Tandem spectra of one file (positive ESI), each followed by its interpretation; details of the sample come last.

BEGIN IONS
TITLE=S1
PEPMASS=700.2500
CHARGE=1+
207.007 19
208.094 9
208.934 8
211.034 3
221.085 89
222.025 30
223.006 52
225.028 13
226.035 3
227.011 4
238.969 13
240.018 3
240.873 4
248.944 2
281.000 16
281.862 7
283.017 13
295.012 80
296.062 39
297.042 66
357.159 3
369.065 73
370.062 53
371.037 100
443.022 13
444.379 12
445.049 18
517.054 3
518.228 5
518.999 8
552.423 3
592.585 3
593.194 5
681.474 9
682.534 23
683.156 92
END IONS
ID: Likely siloxane background ion. This scan alone may not settle the call. Confidence 0.93. It comes off at 1387 s.

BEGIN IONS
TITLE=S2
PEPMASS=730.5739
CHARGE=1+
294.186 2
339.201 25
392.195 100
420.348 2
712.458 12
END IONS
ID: Best ion formula, uncertain: C41H81NO7P+. This scan alone may not settle the call. Confidence 0.80. It comes off at 1389 s.

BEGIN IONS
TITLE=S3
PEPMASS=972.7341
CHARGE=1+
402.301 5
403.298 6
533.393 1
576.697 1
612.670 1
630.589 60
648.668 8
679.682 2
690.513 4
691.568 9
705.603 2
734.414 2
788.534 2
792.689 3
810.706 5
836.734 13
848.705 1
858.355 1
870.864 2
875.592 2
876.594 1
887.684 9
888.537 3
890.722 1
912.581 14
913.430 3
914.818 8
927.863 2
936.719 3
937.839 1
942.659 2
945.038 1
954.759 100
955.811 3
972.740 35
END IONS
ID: Best ion formula, uncertain: C54H102NO13+. This scan alone may not settle the call. It comes off at 1390 s.

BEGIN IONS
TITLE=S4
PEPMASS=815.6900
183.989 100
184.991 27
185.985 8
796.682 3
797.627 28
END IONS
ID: Best ion formula, uncertain: C47H94N2O6P+. The selected precursor is its M+2 isotope peak. It comes off at 1391 s.

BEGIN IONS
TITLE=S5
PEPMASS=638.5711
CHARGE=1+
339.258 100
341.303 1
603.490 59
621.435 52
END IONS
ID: Best ion formula, uncertain: C39H76NO5+. Some main peaks are unassigned, so the spectrum may be mixed. It comes off at 1402 s.

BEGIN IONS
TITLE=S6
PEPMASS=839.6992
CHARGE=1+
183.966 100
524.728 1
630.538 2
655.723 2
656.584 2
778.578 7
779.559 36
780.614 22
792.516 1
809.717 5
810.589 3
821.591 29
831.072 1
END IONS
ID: Best ion formula, uncertain: C49H96N2O6P+. This scan alone may not settle the call. It comes off at 1406 s.

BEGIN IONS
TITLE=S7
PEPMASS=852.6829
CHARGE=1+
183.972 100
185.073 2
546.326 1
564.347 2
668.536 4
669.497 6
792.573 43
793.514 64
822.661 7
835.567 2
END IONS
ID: Best ion formula, uncertain: C50H95NO7P+. This scan alone may not settle the call. Some main peaks are unassigned, so the spectrum may be mixed. It comes off at 1409 s.

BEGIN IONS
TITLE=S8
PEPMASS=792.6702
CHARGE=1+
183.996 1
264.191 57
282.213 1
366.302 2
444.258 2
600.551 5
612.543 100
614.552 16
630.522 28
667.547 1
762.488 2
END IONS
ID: Ion formula C48H90NO7+; adduct and structure open. This scan alone may not settle the call. It comes off at 1411 s.

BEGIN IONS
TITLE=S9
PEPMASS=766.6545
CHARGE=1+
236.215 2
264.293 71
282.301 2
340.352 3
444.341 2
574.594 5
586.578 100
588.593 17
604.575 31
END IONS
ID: Best ion formula, uncertain: C46H88NO7+. This scan alone may not settle the call. It comes off at 1412 s.

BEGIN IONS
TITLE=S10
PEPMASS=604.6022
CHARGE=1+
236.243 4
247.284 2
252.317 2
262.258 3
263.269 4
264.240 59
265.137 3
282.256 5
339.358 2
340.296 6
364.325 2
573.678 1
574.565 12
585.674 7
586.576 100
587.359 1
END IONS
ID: Ion formula C40H78NO2+; adduct and structure open. This scan alone may not settle the call. Some main peaks are unassigned, so the spectrum may be mixed. It comes off at 1417 s.

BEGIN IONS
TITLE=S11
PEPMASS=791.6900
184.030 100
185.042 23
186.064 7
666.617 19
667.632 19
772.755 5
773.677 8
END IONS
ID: Best ion formula, uncertain: C45H94N2O6P+. The selected precursor is its M+2 isotope peak. It comes off at 1420 s.

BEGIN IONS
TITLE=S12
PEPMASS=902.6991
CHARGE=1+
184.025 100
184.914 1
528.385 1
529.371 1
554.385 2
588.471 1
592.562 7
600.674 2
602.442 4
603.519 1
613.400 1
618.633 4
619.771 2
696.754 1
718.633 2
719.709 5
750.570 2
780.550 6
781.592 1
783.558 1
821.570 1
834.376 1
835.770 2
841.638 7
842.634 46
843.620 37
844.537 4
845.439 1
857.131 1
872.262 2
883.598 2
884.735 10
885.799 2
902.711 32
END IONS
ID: Best ion formula, uncertain: C54H97NO7P+. This scan alone may not settle the call. It comes off at 1422 s.

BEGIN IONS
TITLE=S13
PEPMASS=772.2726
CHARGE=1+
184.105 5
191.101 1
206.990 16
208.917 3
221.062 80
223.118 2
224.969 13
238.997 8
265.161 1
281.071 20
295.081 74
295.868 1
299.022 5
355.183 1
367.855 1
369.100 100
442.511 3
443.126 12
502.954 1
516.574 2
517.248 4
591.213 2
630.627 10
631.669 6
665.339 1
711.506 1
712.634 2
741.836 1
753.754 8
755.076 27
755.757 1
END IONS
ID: Likely siloxane background ion. This scan alone may not settle the call. Confidence 0.93. It comes off at 1433 s.

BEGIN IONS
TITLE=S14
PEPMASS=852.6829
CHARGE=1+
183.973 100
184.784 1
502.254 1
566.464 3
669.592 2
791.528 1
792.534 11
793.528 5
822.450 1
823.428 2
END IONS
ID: Best ion formula, uncertain: C50H95NO7P+. This scan alone may not settle the call. Some main peaks are unassigned, so the spectrum may be mixed. It comes off at 1439 s.

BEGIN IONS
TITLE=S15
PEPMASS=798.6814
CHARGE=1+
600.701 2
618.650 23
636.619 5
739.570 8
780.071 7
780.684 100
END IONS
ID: Best ion formula, uncertain: C47H92NO8+. Some main peaks are unassigned, so the spectrum may be mixed. It comes off at 1442 s.

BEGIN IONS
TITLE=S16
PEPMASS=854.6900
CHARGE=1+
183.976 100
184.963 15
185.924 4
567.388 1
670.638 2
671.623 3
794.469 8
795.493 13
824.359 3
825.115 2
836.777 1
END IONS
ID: Best ion formula, uncertain: C50H95NO7P+. The selected precursor is its M+2 isotope peak. Confidence 0.70. It comes off at 1443 s.

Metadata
Organism or sample type: Homo sapiens
MS platform: LTQ Velos ETD
This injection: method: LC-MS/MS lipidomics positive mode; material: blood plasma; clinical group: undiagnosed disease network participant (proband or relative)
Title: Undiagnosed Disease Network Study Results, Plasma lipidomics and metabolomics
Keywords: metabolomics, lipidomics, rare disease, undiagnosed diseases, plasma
